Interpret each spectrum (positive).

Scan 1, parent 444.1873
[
409.1895 / 49
409.1429 / 100
395.1304 / 67
391.1846 / 42 "C17H29NO9+•"
391.1334 / 67
381.1545 / 60 "C19H25O8+ (loss of CH5NO2)"
377.1618 / 43
377.1229 / 65 "C19H21O8+ (loss of CH9NO2)"
367.1376 / 45
363.1443 / 62 "C19H23O7+ (loss of CH7NO3)"
359.1502 / 43
349.1284 / 79 "C18H21O7+ (loss of C2H9NO3)"
345.1356 / 41
331.1548 / 56 "C19H23O5+"
331.1180 / 68 "C18H19O6+"
317.1387 / 55 "C18H21O5+"
313.1434 / 40 "C19H21O4+"
303.1230 / 51 "C17H19O5+"
289.1074 / 44
285.1126 / 47 "C17H17O4+"
243.1014 / 40 "C15H15O3+"
117.0549 / 44 "C5H9O3+"
]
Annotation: Ion formula C20H30NO10+; adduct and structure open. Confidence 1.00. Retention time: 5.9 min.

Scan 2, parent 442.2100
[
425.1874 / 41
407.1744 / 100
407.1311 / 37
393.1599 / 47
389.1602 / 67 "C21H25O7+ (loss of 2 H2O + NH3)"
379.1813 / 37
375.1460 / 48
361.1656 / 56 "C20H25O6+ (loss of CH7NO3)"
347.1504 / 51 "C19H23O6+ (loss of C2H9NO3)"
347.1125 / 40 "C18H19O7+ (loss of C3H13NO2)"
343.1544 / 38 "C20H23O5+ (loss of CH9NO4)"
329.1385 / 67 "C19H21O5+"
311.1284 / 35 "C19H19O4+"
301.1434 / 42 "C18H21O4+"
283.1331 / 35 "C18H19O3+"
241.1232 / 36 "C16H17O2+"
187.0969 / 50 "C9H15O4+"
133.0862 / 55 "C6H13O3+"
127.0756 / 62 "C7H11O2+"
117.0547 / 38 "C5H9O3+"
115.0757 / 52 "C6H11O2+"
89.0599 / 86 "C4H9O2+"
]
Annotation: Ion C21H32NO9+, likely [M+NH4]+ of C21H28O9; structure open. Confidence 0.94. Retention time: 5.9 min.

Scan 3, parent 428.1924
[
411.1638 / 42
393.1535 / 73
379.1389 / 42 "C19H23O8+ (loss of CH7NO)"
375.1823 / 24
375.1441 / 37 "C20H23O7+ (loss of 2 H2O + NH3)"
365.1602 / 44 "C19H25O7+ (loss of CH5NO2)"
361.1286 / 37 "C19H21O7+ (loss of CH9NO2)"
351.1437 / 27 "C18H23O7+ (loss of C2H7NO2)"
347.1497 / 45 "C19H23O6+ (loss of CH7NO3)"
333.1336 / 44 "C18H21O6+ (loss of C2H9NO3)"
329.1386 / 24 "C19H21O5+ (loss of CH9NO4)"
315.1227 / 38 "C18H19O5+"
305.1389 / 27 "C17H21O5+"
301.1438 / 29 "C18H21O4+"
287.1281 / 30 "C17H19O4+"
273.1124 / 27
127.0755 / 24 "C7H11O2+"
117.0549 / 100 "C5H9O3+"
115.0756 / 32 "C6H11O2+"
103.0391 / 64 "C4H7O3+"
89.0599 / 27 "C4H9O2+"
83.0858 / 23 "C6H11+"
]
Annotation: Ion C20H30NO9+, likely [M+NH4]+ of C20H26O9; structure open. Confidence 0.86. Retention time: 5.9 min.

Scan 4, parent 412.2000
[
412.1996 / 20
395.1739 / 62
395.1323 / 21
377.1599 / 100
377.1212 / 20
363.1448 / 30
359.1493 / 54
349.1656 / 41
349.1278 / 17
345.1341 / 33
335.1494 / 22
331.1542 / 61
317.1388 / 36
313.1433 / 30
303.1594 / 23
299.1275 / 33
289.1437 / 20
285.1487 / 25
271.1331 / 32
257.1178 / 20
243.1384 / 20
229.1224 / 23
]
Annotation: Neutral losses: NH3 to 395.1739. Retention time: 5.9 min.

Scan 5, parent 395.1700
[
377.1597 / 82 "C20H25O7+ (loss of H2O)"
363.1476 / 62
359.1510 / 51
349.1628 / 51
345.1326 / 48
331.1519 / 91
317.1364 / 100
313.1412 / 50
299.1257 / 91
289.1419 / 50
285.1463 / 58
271.1313 / 70
257.1178 / 65 "C16H17O3+"
243.1387 / 53 "C16H19O2+"
243.1028 / 47 "C15H15O3+"
229.1225 / 56 "C15H17O2+"
215.1074 / 67 "C14H15O2+"
211.1124 / 55 "C15H15O+"
173.0966 / 56 "C12H13O+"
157.1017 / 45 "C12H13+"
145.1015 / 53 "C11H13+"
107.0858 / 49 "C8H11+"
]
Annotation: Ion C20H27O8+, likely [M+H]+ of C20H26O8; structure open. Confidence 0.96. Retention time: 5.9 min.

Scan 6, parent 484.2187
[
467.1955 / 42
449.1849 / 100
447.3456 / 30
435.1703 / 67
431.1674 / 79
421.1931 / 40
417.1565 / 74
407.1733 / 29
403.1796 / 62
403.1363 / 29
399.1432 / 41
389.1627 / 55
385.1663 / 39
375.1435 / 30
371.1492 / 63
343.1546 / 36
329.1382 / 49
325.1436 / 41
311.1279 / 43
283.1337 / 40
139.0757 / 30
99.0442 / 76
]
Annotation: Ion C23H34NO10+, likely [M+NH4]+ of C23H30O10; structure open. Retention time: 6.1 min.

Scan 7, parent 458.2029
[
447.3478 / 2
441.2686 / 2
423.1643 / 2
409.2437 / 18
409.1498 / 1
377.1591 / 2
363.1444 / 2
345.1334 / 2
309.1905 / 2
221.1386 / 4 "C10H21O5+"
177.1125 / 16 "C8H17O4+"
159.1019 / 2
133.0861 / 69 "C6H13O3+"
131.0705 / 3
127.0755 / 46 "C7H11O2+"
117.0548 / 3
115.0755 / 85 "C6H11O2+"
107.0704 / 2
101.0599 / 8 "C5H9O2+"
89.0599 / 100 "C4H9O2+"
87.0443 / 8 "C4H7O2+"
83.0494 / 5 "C5H7O+"
]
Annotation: Ion C21H32NO10+, likely [M+NH4]+ of C21H28O10; structure open. A better scan would help confirm this. Confidence 0.89. Retention time: 5.8 min.

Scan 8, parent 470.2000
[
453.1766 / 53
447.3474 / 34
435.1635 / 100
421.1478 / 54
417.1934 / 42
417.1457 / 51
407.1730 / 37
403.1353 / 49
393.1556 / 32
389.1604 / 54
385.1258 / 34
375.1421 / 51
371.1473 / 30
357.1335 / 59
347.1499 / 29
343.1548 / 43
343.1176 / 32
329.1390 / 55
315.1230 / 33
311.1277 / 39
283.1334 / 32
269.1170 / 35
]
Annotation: Neutral losses: H2O + NH3 to 435.1635. Retention time: 5.9 min.

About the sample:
Source given for the study: environmental samples
Mass spectrometer: Q Exactive
Run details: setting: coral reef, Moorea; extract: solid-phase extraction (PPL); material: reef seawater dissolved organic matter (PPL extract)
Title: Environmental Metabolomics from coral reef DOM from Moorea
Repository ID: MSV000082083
